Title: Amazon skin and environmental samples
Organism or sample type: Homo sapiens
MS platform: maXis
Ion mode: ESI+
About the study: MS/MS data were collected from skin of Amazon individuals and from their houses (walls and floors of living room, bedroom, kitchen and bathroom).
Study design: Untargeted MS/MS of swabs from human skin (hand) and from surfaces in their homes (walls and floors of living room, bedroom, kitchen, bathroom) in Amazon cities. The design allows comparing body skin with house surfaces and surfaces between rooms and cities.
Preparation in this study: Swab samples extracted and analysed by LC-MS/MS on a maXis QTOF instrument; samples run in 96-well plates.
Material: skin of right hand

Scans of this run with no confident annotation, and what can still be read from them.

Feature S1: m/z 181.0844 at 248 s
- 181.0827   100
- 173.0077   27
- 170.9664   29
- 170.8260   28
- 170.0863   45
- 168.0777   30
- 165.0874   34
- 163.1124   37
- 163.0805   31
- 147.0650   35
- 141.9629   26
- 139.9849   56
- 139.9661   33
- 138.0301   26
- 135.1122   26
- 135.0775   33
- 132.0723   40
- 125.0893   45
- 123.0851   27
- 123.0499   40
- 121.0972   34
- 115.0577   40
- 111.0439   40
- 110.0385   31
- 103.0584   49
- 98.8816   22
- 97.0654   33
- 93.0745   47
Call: Best ion formula, uncertain: C8H14NaO3+. The call may need more than this one scan. Much of the strong signal is not assigned to this ion.

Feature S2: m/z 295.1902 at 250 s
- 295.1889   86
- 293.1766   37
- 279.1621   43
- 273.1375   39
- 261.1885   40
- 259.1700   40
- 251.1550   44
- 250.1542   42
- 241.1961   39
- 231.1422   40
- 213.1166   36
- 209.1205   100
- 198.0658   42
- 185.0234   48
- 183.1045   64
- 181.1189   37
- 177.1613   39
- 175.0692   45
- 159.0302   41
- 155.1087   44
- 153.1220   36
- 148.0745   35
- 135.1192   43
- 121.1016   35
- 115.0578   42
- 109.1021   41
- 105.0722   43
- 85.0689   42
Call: The ion is C17H27O4+. This scan alone may not settle the call. Much of the strong signal is not assigned to this ion.

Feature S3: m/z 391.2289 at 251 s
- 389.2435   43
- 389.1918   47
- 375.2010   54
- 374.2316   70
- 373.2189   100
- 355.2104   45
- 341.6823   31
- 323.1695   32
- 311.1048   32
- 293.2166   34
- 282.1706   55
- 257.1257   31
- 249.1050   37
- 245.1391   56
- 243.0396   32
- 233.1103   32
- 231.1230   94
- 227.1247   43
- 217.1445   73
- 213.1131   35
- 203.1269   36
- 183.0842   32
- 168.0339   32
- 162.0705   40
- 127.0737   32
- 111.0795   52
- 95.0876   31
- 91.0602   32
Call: Best ion formula, uncertain: C20H33F2O5+. This scan alone may not settle the call.

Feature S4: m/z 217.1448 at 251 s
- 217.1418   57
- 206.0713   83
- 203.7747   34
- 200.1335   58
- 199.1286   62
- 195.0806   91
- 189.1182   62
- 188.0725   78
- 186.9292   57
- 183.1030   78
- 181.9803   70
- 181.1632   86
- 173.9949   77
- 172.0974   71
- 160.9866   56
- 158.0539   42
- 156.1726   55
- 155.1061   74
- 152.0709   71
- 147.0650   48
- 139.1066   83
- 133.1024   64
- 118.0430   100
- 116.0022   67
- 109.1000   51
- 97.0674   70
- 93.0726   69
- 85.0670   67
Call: The ion is C11H21O4+. This scan alone may not settle the call. Much of the strong signal is not assigned to this ion.

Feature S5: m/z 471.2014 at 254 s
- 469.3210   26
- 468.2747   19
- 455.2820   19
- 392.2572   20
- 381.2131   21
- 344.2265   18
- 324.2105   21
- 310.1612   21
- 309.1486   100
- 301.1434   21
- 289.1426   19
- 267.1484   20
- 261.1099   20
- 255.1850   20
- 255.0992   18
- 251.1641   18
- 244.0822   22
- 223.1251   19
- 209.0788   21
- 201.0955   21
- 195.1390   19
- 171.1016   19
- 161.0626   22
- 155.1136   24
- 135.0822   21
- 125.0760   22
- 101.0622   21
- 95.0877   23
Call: Best ion formula, uncertain: C26H31O8+. This scan alone may not settle the call.

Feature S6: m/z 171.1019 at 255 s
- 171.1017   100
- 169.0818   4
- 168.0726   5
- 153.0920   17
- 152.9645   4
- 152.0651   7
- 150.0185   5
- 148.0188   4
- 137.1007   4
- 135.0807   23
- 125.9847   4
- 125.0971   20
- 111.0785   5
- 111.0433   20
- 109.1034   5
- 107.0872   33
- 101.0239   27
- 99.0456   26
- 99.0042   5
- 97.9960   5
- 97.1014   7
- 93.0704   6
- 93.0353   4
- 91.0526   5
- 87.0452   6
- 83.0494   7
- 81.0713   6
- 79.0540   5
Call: C9H15O3+; most likely C9H14O3 as [M+H]+. No structure assigned.

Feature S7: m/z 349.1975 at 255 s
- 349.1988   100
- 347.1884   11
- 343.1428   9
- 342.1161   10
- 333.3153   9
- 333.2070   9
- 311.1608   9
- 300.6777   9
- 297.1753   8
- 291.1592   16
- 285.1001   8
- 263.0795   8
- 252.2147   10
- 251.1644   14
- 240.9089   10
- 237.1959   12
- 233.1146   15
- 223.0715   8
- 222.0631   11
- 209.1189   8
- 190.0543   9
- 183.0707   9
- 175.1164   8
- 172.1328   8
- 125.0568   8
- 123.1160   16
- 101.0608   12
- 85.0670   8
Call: Best ion formula, uncertain: C18H30NaO5+. This scan alone may not settle the call.

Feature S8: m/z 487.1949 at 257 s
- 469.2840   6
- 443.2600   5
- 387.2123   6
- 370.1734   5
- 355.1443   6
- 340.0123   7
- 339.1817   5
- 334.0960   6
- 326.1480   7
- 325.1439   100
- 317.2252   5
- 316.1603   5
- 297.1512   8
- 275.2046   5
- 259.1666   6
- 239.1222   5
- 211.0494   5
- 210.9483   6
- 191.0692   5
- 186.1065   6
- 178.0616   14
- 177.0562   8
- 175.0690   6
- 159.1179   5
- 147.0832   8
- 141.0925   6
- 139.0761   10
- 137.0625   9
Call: Best ion formula, uncertain: C24H32NaO9+. (p = 0.57).
Annotated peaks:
139.0761 = C8H11O2+
159.1179 = C12H15+
178.0616 = C10H10O3+•
191.0692 = C11H11O3+
259.1666 = C15H24NaO2+
325.1439 = C20H21O4+
339.1817 = C18H27O6+
387.2123 = C21H32NaO5+ (loss of C3O4)

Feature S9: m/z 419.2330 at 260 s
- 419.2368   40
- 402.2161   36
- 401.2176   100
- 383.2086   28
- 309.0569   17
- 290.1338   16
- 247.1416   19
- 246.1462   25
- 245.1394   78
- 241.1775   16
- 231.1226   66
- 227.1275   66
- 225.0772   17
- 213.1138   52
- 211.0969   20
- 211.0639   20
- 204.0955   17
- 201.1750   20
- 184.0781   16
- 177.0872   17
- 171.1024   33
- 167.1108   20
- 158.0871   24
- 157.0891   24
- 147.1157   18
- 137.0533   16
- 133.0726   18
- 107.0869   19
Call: By mass alone: 171.1024 C9H15O3+.

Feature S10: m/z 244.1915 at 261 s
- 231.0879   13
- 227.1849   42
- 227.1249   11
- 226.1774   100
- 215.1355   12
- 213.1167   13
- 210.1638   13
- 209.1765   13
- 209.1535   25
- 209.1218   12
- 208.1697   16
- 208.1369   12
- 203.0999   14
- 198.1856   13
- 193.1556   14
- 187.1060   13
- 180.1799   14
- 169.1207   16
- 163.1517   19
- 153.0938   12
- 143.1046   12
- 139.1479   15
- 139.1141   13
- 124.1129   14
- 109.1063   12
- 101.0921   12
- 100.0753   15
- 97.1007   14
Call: The ion is C13H26NO3+. Much of the strong signal is not assigned to this ion.

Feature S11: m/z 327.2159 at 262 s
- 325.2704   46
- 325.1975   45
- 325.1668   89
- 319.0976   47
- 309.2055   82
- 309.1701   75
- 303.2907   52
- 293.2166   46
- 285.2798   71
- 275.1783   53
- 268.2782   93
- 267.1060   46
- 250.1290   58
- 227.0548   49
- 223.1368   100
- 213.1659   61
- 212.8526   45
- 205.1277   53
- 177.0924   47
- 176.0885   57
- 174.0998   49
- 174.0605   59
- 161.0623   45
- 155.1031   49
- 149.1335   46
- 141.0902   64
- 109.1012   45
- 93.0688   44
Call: Best ion formula, uncertain: C18H31O5+. This scan alone may not settle the call. Much of the strong signal is not assigned to this ion.

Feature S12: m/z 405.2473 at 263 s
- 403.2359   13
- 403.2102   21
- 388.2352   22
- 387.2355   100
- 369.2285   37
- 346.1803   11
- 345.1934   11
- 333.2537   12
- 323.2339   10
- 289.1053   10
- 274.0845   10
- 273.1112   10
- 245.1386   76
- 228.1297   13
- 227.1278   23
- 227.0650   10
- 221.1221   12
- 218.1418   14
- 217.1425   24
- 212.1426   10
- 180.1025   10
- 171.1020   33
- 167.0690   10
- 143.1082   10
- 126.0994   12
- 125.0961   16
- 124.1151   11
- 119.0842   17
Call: Best ion formula, uncertain: C20H37O8+.
Annotated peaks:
125.0961 = C8H13O+
171.1020 = C9H15O3+
217.1425 = C11H21O4+
227.1278 = C12H19O4+
245.1386 = C12H21O5+
369.2285 = C20H33O6+ (loss of 2 H2O)
387.2355 = C20H35O7+ (loss of H2O)

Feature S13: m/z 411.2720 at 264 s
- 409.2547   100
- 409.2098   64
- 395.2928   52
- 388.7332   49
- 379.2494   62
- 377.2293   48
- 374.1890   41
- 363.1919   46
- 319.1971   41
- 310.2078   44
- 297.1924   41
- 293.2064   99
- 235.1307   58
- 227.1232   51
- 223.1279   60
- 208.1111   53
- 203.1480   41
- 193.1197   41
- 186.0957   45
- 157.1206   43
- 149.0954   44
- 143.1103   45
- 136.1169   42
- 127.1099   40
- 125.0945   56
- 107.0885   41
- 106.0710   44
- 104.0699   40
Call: Best ion formula, uncertain: C23H39O6+. This scan alone may not settle the call. Much of the strong signal is not assigned to this ion.

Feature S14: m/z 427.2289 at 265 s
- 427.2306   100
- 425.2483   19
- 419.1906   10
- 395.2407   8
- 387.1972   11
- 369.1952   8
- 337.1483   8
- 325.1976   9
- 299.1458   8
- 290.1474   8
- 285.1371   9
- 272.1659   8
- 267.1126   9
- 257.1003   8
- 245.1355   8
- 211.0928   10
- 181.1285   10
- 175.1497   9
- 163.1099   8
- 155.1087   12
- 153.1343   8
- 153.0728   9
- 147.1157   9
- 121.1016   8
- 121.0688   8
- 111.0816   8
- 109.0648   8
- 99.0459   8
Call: The ion is C20H36NaO8+. This ion alone may not settle the call.

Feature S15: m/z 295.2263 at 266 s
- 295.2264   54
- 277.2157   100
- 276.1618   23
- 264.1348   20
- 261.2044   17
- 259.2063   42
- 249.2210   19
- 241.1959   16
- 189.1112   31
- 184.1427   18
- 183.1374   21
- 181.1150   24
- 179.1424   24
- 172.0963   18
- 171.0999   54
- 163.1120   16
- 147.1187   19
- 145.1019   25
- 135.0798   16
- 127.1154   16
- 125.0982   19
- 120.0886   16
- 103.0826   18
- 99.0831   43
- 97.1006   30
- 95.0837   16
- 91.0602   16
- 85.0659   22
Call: The ion is C18H31O3+. Much of the strong signal is not assigned to this ion.

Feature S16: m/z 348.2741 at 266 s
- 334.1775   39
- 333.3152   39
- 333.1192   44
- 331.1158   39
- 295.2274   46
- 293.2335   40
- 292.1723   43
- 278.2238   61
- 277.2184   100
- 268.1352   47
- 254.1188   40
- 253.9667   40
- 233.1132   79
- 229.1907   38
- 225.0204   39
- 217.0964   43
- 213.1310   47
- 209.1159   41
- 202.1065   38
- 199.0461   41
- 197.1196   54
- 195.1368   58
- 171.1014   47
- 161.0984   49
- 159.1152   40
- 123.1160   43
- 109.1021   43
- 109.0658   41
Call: Best ion formula, uncertain: C18H38NO5+. This scan alone may not settle the call. Much of the strong signal is not assigned to this ion.

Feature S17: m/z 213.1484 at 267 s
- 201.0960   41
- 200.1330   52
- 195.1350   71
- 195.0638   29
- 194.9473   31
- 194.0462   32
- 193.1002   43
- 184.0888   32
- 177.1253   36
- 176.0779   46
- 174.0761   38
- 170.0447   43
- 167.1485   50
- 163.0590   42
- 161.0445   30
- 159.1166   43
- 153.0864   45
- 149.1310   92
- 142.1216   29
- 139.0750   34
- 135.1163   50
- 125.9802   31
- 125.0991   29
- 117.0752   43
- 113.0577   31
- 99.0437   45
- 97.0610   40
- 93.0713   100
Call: The ion is C12H21O3+. Much of the strong signal is not assigned to this ion.

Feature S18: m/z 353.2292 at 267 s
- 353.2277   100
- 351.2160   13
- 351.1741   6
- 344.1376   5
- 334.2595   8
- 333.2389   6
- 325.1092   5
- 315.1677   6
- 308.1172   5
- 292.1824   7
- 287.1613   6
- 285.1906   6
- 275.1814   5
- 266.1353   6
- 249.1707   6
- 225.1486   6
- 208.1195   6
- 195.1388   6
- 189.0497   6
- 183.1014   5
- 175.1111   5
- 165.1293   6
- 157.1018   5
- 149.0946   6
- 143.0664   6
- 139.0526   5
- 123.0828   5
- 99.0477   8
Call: Best ion formula, uncertain: C18H34NaO5+. This ion alone may not settle the call.

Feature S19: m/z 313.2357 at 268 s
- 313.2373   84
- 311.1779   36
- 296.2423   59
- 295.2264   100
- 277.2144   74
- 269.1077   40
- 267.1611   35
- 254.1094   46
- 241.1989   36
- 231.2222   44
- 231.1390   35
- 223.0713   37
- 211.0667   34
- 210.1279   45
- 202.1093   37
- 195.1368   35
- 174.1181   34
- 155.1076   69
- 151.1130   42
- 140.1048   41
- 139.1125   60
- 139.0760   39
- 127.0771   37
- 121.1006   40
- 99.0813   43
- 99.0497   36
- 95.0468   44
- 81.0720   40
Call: Best ion formula, uncertain: C18H33O4+. This scan alone may not settle the call. Much of the strong signal is not assigned to this ion.
